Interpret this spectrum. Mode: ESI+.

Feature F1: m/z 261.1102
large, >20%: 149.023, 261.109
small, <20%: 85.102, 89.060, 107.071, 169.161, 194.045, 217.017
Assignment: Tentative composition C13H18NaO4+. A better scan would help confirm this. Retention time: 2605 s.

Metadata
Sample origin: Homo sapiens
MS platform: Exactive (Thermo Scientific)
Extract: chloroform/methanol
Material: hepatoma cells
Strain: HepG2
Treatment: untreated control
Title: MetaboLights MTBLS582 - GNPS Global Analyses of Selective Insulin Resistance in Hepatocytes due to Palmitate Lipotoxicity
